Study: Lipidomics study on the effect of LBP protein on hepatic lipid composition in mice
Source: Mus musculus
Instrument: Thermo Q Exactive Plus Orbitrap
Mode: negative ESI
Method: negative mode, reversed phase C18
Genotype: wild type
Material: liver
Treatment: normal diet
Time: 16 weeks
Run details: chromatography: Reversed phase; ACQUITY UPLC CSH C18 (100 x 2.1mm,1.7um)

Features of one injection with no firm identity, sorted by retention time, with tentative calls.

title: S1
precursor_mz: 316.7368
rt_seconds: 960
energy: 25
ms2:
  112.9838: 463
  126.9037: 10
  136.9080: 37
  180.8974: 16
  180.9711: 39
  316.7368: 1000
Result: Likely inorganic or metal-containing ion. (p = 0.80) The spectrum may be mixed.

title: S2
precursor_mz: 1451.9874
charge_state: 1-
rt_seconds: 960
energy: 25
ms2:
  78.9573: 275
  152.9943: 347  # C3H6O5P-
  221.9900: 74
  227.9401: 182
  247.1721: 77
  279.2310: 1000  # C18H31O2-
  280.2341: 152
  281.2460: 501  # C18H33O2-
  415.2245: 456  # C28H31O3-
  433.2329: 175  # C21H38O7P-
  697.4751: 300
Result: Best ion formula, uncertain: C81H145O17P2-. (p = 0.66)

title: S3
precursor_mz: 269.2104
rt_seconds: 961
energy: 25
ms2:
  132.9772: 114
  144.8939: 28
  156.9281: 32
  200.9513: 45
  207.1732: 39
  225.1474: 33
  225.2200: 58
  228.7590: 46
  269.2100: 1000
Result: Best ion formula, uncertain: C16H29O3-. This scan alone may not settle the call.

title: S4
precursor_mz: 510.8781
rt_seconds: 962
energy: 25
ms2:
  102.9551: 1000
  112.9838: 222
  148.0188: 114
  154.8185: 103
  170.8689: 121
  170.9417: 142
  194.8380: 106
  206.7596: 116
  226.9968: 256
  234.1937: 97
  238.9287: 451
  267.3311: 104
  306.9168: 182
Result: Likely inorganic or metal-containing ion. (p = 0.80)

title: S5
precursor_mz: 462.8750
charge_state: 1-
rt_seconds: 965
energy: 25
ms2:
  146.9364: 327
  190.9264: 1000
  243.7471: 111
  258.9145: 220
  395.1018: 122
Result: Likely inorganic or metal-containing ion. (p = 0.65)

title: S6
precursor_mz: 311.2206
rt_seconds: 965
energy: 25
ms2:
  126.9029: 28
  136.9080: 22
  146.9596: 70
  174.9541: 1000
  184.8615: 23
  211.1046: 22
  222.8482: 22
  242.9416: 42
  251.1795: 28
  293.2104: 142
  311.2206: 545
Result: Best ion formula, uncertain: C18H31O4-. Much of the strong signal is not assigned to this ion. The spectrum may be mixed.

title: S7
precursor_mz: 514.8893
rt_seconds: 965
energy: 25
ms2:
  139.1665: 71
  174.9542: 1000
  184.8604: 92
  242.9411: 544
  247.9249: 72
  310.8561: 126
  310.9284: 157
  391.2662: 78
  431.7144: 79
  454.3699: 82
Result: Likely inorganic or metal-containing ion. (p = 0.80)

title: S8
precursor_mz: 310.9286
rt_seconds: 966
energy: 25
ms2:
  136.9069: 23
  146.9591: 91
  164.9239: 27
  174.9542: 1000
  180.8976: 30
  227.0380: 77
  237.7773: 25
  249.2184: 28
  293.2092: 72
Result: Likely inorganic or metal-containing ion. (p = 0.80) The spectrum may be mixed.

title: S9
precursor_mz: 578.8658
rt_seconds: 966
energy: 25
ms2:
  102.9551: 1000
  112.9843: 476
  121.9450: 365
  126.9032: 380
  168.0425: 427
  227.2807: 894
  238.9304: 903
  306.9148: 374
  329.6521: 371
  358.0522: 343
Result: Likely inorganic or metal-containing ion. (p = 0.65)

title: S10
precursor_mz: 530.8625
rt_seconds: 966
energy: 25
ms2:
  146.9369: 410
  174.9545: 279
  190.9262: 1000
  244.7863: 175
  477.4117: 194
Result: Likely inorganic or metal-containing ion. (p = 0.65)

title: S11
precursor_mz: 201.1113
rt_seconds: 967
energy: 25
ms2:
  87.0074: 33  # C3H3O3-
  97.0275: 37
  111.0797: 36  # C7H11O- (C3H6O3 lost)
  112.9382: 145
  129.0537: 29  # C6H9O3- (C4H8O lost)
  132.9777: 45
  133.0502: 29  # C5H9O4- (C5H8 lost)
  139.0745: 65  # C8H11O2- (C2H6O2 lost)
  139.1108: 327  # C9H15O- (CH2O3 lost)
  141.0535: 38
  157.0853: 137  # C8H13O3- (C2H4O lost)
  158.8911: 253
  183.0640: 65
  183.1008: 160  # C10H15O3- (H2O lost)
  195.0863: 29
  201.1113: 1000  # C10H17O4- precursor
Result: Best ion formula, uncertain: C10H17O4-. (p = 0.69)

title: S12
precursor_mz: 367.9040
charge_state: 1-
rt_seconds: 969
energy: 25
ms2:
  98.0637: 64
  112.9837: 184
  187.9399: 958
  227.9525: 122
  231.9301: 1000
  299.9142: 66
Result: Likely inorganic or metal-containing ion. (p = 0.80)

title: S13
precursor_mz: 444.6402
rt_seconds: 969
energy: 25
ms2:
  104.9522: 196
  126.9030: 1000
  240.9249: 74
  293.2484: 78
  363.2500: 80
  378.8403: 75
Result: Likely inorganic or metal-containing ion. This scan alone may not settle the call. (p = 0.78)

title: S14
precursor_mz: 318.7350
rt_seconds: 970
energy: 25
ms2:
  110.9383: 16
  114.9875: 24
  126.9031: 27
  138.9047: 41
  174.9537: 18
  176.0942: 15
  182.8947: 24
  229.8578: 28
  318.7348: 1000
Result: Likely inorganic or metal-containing ion. (p = 0.80)

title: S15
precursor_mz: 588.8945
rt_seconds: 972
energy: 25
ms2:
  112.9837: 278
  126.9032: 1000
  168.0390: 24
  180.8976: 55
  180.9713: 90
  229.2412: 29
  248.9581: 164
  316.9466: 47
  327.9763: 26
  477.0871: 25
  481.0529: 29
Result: Likely inorganic or metal-containing ion. (p = 0.80) The spectrum may be mixed.

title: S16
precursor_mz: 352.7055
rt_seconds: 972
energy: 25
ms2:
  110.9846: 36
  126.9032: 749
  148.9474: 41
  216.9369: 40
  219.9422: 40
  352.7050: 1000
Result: Likely inorganic or metal-containing ion. (p = 0.80)

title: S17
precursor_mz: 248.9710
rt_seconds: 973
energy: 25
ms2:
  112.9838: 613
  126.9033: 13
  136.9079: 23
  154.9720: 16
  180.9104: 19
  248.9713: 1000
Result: Likely inorganic or metal-containing ion. This scan alone may not settle the call. (p = 0.78) The spectrum may be mixed.

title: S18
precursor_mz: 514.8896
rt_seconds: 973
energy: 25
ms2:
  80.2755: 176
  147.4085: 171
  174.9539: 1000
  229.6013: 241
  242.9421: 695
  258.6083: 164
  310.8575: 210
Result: Likely inorganic or metal-containing ion. This scan alone may not settle the call. (p = 0.78)

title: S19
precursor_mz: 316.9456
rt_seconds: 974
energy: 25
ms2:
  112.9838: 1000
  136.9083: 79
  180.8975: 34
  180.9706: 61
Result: Likely inorganic or metal-containing ion. (p = 0.80)
